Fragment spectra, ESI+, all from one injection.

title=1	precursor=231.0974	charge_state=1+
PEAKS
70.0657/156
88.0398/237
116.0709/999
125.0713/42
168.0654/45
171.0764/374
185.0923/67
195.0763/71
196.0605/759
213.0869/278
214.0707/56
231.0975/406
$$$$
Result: Tentatively Aspartyl-proline, NC(CC(=O)O)C(=O)N1CCCC1C(=O)O or a related isomer (C9H14N2O5, [M+H]+). Class: Carboxylic acids and derivatives. tR 212 s.
Candidates for C9H14N2O5 [M+H]+, with the chance of each: Aspartyl-proline, NC(CC(=O)O)C(=O)N1CCCC1C(=O)O: 0.60 | not listed: 0.40
Annotated peaks: 231.0975: C9H15N2O5+ precursor | 213.0869: C9H13N2O4+ (H2O lost) | 196.0605: C9H10NO4+ (H2O + NH3 lost) | 195.0763: C9H11N2O3+ (2 H2O lost) | 185.0923: C8H13N2O3+ (CH2O2 lost) | 171.0764: C7H11N2O3+ (C2H4O2 lost) | 168.0654: C8H10NO3+ (CH5NO2 lost) | 125.0713: C6H9N2O+ | 116.0709: C5H10NO2+ | 88.0398: C3H6NO2+ | 70.0657: C4H8N+

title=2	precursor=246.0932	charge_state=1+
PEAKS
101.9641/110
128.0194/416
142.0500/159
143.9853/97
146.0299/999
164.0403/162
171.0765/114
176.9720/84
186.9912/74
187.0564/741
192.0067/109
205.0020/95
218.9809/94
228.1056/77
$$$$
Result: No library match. Formula: undetermined. tR 212 s.

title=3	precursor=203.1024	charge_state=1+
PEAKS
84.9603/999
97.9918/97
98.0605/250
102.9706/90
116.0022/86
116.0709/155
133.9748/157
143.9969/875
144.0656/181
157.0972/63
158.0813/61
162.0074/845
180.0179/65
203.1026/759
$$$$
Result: The ion is C8H15N2O4+. This scan alone may not settle the call. Some main peaks are unassigned, so the spectrum may be mixed. tR 213 s.

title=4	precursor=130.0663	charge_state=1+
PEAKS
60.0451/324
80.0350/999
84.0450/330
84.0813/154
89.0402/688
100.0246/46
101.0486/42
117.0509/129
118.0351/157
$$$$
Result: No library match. Formula: undetermined. tR 213 s.

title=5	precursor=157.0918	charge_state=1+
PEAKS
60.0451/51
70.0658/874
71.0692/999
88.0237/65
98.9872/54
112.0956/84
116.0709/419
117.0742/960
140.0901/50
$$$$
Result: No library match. Formula: undetermined. tR 213 s.

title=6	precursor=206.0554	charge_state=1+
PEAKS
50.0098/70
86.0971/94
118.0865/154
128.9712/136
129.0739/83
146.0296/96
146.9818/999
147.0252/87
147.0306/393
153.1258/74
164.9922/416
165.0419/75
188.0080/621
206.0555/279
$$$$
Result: Ion formula probably C5H14NNaO4P+. tR 214 s.

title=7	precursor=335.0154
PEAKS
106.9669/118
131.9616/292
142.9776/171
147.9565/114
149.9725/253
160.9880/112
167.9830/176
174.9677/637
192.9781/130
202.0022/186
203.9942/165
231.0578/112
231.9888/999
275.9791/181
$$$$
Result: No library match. Ranked ion formulas (unconfirmed): C10H9N4NaO6P+ 0.12. tR 214 s.

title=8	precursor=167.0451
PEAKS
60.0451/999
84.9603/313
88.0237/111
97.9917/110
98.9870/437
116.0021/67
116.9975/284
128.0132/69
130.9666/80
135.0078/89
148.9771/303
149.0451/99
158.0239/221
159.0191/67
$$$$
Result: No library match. Formula: undetermined. By mass alone: 60.0451 C2H6NO+. tR 214 s.

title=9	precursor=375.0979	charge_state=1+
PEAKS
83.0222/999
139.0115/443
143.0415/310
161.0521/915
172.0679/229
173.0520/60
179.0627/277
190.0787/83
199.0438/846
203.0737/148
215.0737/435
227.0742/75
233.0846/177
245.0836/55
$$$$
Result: Ion formula probably C8H16N8NaO8+. This scan alone may not settle the call. tR 215 s.
Annotated peaks: 139.0115: C3H4N2NaO3+

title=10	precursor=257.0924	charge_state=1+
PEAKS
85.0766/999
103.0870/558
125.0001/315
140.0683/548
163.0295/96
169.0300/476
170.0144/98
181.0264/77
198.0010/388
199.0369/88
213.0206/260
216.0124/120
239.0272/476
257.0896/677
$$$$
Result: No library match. Formula: undetermined. By mass alone: 103.0870 C4H11N2O+, 85.0766 C4H9N2+. tR 216 s.

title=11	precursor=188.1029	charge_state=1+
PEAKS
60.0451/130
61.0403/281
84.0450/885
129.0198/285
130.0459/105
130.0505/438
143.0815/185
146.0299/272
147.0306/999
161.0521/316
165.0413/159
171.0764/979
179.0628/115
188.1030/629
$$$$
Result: Likely formula C7H13N3O3 ([M+H]+, ion C7H14N3O3+). tR 216 s.
Annotated peaks: 188.1030: C7H14N3O3+ precursor | 171.0764: C7H11N2O3+ (NH3 lost) | 143.0815: C6H11N2O2+ (CH3NO lost) | 130.0505: C5H8NO3+ (C2H6N2 lost) | 84.0450: C4H6NO+ | 60.0451: C2H6NO+

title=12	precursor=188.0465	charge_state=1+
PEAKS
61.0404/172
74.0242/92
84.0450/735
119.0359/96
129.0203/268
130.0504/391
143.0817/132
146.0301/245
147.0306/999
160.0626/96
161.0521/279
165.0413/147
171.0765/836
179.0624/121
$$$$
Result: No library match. Formula: undetermined. By mass alone: 119.0359 C5H3N4+, 84.0450 C4H6NO+, 74.0242 C2H4NO2+. Commonly read as 84.0450 (glutamate or glutamine fragment), though other structures fit. tR 216 s.

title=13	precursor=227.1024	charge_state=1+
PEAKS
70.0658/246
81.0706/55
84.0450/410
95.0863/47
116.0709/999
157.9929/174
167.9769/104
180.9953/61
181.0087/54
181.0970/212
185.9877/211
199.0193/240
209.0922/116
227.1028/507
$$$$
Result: Likely formula C10H14N2O4 ([M+H]+, ion C10H15N2O4+). Class: Carboxylic acids and derivatives. tR 217 s.
Annotated peaks: 227.1028: C10H15N2O4+ precursor | 209.0922: C10H13N2O3+ (H2O lost) | 181.0970: C9H13N2O2+ (CH2O2 lost) | 116.0709: C5H10NO2+ | 95.0863: C7H11+ | 84.0450: C4H6NO+ | 81.0706: C6H9+ | 70.0658: C4H8N+

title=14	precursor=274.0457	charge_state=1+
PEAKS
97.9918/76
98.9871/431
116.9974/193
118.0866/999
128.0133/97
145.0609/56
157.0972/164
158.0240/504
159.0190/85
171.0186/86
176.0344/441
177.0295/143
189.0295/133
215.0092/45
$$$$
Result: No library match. Formula: undetermined. tR 217 s.

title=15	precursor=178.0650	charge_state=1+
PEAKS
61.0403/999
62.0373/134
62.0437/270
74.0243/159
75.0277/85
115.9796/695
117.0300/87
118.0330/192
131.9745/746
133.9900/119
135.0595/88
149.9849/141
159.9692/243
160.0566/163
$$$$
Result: The ion is C4H9N4O4+. The selected precursor is its M+1 isotope peak. tR 217 s.

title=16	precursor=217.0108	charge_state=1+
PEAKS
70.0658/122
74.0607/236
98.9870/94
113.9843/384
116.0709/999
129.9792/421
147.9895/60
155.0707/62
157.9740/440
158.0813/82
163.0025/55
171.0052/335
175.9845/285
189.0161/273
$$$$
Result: Reads as calcium adduct ion (CaC3H10N2O5Na+). This scan alone may not settle the call. tR 218 s.

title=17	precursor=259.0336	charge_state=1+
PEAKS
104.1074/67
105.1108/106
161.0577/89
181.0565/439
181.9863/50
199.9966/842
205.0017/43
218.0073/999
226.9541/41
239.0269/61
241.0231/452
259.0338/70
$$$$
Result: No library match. Formula: undetermined. Precursor loses H2O to 241.0231. tR 218 s.

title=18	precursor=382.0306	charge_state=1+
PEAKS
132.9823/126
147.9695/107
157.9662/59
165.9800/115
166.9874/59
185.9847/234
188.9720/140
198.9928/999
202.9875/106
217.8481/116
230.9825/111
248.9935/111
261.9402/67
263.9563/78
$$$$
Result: Reads as inorganic or metal-containing ion. tR 218 s.

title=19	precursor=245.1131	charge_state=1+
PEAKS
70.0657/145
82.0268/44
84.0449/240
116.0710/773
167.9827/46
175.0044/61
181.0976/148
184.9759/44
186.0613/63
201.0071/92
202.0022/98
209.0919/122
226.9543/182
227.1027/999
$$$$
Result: Tentatively Glu-Pro, NC(CCC(=O)O)C(=O)N1CCCC1C(=O)O or a related isomer (C10H16N2O5, [M+H]+). Class: Carboxylic acids and derivatives. tR 219 s.
Candidates for C10H16N2O5 [M+H]+, with the chance of each: Glu-Pro, NC(CCC(=O)O)C(=O)N1CCCC1C(=O)O: 0.51 | not listed: 0.49
Annotated peaks: 227.1027: C10H15N2O4+ (H2O lost) | 209.0919: C10H13N2O3+ (2 H2O lost) | 181.0976: C9H13N2O2+ (CH2O2 + H2O lost) | 116.0710: C5H10NO2+ | 84.0449: C4H6NO+ | 70.0657: C4H8N+

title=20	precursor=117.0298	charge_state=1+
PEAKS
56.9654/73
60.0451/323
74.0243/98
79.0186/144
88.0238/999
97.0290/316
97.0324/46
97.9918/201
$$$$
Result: Ion formula probably C3H5N2O3+. May be an in-source fragment. Some main peaks are unassigned, so the spectrum may be mixed. tR 219 s.

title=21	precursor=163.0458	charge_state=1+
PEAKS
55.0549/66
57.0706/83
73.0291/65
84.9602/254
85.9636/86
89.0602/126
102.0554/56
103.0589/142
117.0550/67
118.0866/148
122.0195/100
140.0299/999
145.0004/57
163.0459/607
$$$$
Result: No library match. Formula: undetermined. tR 220 s.

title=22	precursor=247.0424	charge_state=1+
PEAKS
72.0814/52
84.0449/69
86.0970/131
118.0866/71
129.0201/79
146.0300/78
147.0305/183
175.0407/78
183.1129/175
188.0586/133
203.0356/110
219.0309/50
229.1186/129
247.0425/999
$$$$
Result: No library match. Formula: undetermined. By mass alone: 84.0449 C4H6NO+. Commonly read as 84.0449 (glutamate or glutamine fragment), though other structures fit. tR 221 s.

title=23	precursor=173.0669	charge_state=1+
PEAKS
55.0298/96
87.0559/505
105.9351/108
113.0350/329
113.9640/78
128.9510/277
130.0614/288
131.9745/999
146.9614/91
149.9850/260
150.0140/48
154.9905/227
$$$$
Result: Likely formula C5H8N4O3 ([M+H]+, ion C5H9N4O3+). Some main peaks are unassigned, so the spectrum may be mixed. tR 221 s.

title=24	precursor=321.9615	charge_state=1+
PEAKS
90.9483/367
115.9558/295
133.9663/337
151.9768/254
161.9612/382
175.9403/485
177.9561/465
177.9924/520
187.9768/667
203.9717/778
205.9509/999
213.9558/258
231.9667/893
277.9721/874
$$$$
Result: Reads as inorganic or metal-containing ion. tR 222 s.

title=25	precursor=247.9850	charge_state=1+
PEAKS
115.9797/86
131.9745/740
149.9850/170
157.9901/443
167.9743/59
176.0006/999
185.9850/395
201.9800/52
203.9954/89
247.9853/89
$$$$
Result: Reads as iron adduct ion (FeC6H10NO6+). tR 223 s.

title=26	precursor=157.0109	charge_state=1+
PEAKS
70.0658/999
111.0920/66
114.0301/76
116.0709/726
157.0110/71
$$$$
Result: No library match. Formula: undetermined. tR 223 s.

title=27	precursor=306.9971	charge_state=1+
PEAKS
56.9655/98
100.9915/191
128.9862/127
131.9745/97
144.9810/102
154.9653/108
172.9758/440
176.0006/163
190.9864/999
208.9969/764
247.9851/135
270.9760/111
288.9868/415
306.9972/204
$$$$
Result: Reads as calcium adduct ion (CaC8H11O10+). tR 223 s.

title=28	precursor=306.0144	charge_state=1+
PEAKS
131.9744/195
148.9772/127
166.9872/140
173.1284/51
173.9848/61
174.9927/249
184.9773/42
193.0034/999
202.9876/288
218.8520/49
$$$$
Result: Reads as iron adduct ion (FeC8H14N2O7+). tR 223 s.

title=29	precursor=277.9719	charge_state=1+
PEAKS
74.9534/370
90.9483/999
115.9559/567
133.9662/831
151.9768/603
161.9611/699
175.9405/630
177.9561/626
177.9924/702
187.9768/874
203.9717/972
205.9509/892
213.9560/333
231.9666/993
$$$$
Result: Reads as inorganic or metal-containing ion. tR 223 s.

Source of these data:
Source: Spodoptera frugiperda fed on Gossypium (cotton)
Instrument: Q Exactive
Preparation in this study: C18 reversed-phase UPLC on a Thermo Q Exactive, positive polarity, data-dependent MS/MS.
Material: larval midgut content
Method: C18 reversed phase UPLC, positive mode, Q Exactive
Dataset: Massive Cotton pos gutcontent faeces
MassIVE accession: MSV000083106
